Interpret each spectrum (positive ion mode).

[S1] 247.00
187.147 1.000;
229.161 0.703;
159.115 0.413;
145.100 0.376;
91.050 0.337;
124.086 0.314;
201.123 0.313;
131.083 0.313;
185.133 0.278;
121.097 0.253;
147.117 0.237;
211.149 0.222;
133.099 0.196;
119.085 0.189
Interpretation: Likely inorganic or metal-containing ion. A better scan would help confirm this. RT = 17.3 min

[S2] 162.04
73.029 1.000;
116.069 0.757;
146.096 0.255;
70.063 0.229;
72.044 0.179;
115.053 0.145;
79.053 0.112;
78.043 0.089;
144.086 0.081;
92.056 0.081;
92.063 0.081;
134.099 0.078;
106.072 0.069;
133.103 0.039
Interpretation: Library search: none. No confident formula. RT = 17.3 min

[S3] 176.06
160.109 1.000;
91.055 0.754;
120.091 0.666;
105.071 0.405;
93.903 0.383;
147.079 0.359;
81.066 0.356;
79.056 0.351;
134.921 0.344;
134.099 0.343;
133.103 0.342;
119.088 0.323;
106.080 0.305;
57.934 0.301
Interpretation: Likely inorganic or metal-containing ion. A better scan would help confirm this. RT = 17.3 min

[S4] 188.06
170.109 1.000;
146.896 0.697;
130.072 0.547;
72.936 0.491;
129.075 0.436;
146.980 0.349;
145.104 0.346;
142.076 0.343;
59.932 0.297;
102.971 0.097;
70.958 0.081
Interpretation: Likely inorganic or metal-containing ion. A better scan would help confirm this. RT = 17.3 min

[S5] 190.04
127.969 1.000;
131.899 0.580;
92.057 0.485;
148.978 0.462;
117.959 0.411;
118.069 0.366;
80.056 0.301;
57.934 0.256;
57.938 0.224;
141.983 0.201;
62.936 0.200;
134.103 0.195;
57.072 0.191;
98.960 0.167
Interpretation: Likely inorganic or metal-containing ion. A better scan would help confirm this. RT = 17.3 min

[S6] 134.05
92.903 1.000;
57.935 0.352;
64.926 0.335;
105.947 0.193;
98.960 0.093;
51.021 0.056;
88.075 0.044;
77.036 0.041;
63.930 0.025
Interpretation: Likely inorganic or metal-containing ion. RT = 17.3 min

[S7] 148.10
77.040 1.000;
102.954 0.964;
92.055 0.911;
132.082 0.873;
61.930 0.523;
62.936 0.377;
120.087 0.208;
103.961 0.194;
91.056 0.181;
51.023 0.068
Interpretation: Likely inorganic or metal-containing ion. A better scan would help confirm this. RT = 17.3 min

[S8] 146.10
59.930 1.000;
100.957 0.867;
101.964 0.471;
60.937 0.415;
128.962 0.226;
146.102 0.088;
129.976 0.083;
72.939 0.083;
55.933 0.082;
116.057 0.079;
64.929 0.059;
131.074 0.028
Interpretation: Likely inorganic or metal-containing ion. RT = 17.3 min

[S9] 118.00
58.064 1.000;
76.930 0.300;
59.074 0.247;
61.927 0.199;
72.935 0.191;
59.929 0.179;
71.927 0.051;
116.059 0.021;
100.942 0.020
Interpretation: Likely inorganic or metal-containing ion. A better scan would help confirm this. RT = 17.3 min

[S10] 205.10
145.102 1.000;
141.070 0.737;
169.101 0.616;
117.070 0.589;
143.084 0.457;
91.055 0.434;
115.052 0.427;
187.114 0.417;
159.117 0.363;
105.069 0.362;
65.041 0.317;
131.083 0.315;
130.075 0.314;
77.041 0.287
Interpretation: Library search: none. No confident formula. RT = 17.3 min

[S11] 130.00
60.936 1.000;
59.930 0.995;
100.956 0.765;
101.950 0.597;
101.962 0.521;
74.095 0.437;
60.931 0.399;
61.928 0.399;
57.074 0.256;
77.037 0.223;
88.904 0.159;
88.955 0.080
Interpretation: Likely inorganic or metal-containing ion. RT = 17.3 min

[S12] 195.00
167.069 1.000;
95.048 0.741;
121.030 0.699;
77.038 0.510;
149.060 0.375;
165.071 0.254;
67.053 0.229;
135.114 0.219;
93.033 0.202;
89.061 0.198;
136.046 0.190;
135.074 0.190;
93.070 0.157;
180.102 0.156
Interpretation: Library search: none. No confident formula. RT = 17.3 min

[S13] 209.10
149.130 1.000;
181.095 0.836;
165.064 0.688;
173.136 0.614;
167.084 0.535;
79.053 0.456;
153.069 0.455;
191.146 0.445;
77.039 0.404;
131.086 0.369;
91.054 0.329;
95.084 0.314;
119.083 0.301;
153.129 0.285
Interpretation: Likely inorganic or metal-containing ion. A better scan would help confirm this. RT = 17.3 min

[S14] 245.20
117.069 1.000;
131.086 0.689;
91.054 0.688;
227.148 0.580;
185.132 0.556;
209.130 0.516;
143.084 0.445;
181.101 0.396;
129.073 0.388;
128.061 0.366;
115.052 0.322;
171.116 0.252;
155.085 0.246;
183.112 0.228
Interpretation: Likely inorganic or metal-containing ion. A better scan would help confirm this. RT = 17.3 min

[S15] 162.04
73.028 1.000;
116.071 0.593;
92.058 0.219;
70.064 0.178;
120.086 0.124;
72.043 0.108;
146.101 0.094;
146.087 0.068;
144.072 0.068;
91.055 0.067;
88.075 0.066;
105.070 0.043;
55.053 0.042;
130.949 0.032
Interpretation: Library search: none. No confident formula. RT = 17.3 min

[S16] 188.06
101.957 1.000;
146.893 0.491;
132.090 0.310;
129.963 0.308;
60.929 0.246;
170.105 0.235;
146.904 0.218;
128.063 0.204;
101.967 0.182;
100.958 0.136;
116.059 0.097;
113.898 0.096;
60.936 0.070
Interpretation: Likely inorganic or metal-containing ion. A better scan would help confirm this. RT = 17.4 min

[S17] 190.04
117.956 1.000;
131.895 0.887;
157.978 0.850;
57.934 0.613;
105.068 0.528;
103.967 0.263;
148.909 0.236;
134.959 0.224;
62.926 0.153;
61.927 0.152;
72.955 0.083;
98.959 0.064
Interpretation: Likely inorganic or metal-containing ion. A better scan would help confirm this. RT = 17.4 min

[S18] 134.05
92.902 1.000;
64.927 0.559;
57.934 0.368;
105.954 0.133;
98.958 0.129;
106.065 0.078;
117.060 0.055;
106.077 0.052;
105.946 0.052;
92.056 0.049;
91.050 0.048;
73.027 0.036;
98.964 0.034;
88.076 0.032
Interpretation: Likely inorganic or metal-containing ion. RT = 17.4 min

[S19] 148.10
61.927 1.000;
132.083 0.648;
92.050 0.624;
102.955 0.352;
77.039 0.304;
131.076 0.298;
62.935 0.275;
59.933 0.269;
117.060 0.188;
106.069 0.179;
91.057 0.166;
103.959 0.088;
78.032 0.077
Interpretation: Likely inorganic or metal-containing ion. A better scan would help confirm this. RT = 17.4 min

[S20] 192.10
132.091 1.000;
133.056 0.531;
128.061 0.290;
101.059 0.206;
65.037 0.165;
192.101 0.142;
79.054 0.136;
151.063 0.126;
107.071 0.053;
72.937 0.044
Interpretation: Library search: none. No confident formula. RT = 17.4 min

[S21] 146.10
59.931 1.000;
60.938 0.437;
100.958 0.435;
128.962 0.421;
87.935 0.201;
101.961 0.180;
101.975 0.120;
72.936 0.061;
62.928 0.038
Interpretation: Likely inorganic or metal-containing ion. RT = 17.4 min

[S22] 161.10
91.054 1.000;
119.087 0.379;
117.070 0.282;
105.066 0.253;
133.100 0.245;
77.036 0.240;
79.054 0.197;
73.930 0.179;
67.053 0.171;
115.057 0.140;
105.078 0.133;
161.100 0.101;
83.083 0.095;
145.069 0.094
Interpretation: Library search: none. No confident formula. RT = 17.4 min

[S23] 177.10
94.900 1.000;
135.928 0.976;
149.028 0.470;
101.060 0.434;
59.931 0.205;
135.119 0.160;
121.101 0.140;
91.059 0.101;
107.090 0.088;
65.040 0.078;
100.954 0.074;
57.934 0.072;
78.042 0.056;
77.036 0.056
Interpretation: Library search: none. No confident formula. RT = 17.4 min

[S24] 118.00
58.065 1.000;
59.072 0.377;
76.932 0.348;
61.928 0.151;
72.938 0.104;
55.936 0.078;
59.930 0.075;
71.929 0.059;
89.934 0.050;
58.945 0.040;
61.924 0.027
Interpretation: Likely inorganic or metal-containing ion. A better scan would help confirm this. RT = 17.4 min

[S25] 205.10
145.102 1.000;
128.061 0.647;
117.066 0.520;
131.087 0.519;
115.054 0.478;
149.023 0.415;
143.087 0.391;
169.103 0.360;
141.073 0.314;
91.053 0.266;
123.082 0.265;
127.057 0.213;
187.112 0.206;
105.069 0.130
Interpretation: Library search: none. No confident formula. RT = 17.4 min

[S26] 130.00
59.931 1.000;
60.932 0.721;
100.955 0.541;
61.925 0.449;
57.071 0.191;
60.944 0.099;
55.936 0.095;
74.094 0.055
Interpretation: Likely inorganic or metal-containing ion. RT = 17.4 min

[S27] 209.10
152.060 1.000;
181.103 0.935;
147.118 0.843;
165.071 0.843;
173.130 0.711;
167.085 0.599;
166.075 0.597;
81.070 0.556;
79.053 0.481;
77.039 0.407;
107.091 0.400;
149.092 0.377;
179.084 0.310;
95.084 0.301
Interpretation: Likely inorganic or metal-containing ion. A better scan would help confirm this. RT = 17.4 min

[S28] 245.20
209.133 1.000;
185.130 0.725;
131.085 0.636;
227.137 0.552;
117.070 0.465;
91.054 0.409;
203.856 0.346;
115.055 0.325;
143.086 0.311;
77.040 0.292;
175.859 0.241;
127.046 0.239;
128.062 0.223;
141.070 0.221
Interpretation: Likely inorganic or metal-containing ion. A better scan would help confirm this. RT = 17.4 min

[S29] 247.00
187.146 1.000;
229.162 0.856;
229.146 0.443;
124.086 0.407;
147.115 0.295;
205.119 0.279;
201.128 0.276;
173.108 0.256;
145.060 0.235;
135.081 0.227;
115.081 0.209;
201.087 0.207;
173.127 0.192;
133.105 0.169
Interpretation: Likely inorganic or metal-containing ion. A better scan would help confirm this. RT = 17.4 min

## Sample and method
Sample origin: Mus musculus
Instrument: ABI Sciex 5600 TripleTOF
Study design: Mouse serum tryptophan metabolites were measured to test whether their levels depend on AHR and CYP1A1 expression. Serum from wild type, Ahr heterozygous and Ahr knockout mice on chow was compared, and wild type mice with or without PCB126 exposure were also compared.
Run details: treatment: untreated control; material: serum; genotype: wild type; chromatography: Reversed phase; ACQUITY UPLC BEH C18 (100 x 2.1mm,1.7um)
Data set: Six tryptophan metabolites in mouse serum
